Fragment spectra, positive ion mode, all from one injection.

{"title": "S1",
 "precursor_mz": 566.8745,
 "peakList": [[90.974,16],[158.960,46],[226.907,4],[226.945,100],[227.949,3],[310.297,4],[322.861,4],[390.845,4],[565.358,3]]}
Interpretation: Likely inorganic or metal-containing ion. Confidence 0.80. It comes off at 10.0 min.

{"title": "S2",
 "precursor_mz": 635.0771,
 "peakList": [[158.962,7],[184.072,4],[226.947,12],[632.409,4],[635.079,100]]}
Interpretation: Likely inorganic or metal-containing ion. Confidence 0.65. It comes off at 9.2 min.

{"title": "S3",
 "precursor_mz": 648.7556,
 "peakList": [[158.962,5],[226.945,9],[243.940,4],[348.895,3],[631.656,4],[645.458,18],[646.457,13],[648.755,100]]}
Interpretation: Likely inorganic or metal-containing ion. A better scan would help confirm this. Confidence 0.78. It comes off at 10.0 min.

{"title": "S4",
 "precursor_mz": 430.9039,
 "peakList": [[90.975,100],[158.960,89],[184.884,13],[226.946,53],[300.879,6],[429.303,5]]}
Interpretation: Likely inorganic or metal-containing ion. Confidence 0.80. It comes off at 10.1 min.

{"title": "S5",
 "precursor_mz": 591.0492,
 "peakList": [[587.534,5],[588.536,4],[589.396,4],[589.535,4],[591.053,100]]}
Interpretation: Likely inorganic or metal-containing ion. Confidence 0.65. It comes off at 9.3 min.

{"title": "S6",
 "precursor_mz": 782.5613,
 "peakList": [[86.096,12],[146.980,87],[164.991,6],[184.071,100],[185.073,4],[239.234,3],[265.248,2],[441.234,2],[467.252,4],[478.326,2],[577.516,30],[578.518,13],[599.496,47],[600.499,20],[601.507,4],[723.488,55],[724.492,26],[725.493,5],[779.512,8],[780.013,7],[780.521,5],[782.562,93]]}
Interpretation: Neutral losses: C3H9N to 723.488. No formula scored well. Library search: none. It comes off at 8.9 min.

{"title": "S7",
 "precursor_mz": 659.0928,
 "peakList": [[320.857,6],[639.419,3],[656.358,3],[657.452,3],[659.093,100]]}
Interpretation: Likely inorganic or metal-containing ion. A better scan would help confirm this. Confidence 0.78. It comes off at 9.6 min.

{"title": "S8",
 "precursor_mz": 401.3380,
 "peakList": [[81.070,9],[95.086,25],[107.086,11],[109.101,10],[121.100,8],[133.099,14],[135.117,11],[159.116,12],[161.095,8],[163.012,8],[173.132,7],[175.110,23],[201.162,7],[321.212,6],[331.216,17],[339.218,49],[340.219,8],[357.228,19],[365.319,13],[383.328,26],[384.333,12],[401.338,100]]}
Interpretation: Neutral losses: H2O to 383.328. No formula scored well. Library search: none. It comes off at 8.9 min.

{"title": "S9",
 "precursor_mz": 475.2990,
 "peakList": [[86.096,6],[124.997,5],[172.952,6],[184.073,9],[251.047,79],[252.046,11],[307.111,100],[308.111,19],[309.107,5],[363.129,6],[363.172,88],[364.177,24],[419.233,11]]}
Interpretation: C28H44O4P+; most likely C28H43O4P as [M+H]+. No structure assigned. It comes off at 7.8 min.

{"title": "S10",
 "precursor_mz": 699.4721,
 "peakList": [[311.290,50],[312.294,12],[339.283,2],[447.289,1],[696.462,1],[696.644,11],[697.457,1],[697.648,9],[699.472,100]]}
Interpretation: Ion formula probably C37H68N2O8P+. A better scan would help confirm this. It comes off at 8.9 min.

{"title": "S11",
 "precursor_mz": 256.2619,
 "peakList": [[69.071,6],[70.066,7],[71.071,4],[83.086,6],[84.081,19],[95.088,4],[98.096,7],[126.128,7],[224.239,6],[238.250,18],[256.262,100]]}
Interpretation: Neutral losses: H2O to 238.250. No formula scored well. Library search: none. It comes off at 8.7 min.

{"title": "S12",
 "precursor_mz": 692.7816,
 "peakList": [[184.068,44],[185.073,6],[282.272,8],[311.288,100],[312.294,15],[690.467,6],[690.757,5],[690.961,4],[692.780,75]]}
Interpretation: Likely inorganic or metal-containing ion. A better scan would help confirm this. Confidence 0.78. It comes off at 9.8 min.

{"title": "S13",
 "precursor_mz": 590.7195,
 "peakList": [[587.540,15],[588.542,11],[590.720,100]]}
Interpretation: Likely inorganic or metal-containing ion. A better scan would help confirm this. Confidence 0.76. It comes off at 9.4 min.

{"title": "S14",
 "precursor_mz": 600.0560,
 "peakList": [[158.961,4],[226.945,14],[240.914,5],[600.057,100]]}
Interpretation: Likely inorganic or metal-containing ion. Confidence 0.80. It comes off at 9.8 min.

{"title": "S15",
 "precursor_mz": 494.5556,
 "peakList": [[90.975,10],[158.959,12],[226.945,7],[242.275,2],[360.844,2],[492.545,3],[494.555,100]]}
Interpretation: Likely inorganic or metal-containing ion. Confidence 0.80. It comes off at 9.9 min.

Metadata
Species: Mus musculus
MS platform: impact
Preparation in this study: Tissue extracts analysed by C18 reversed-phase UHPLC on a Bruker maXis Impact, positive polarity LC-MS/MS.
Treatment: Candida colonization
Material: vagina
Method: C18 RP-UHPLC positive maXis Impact
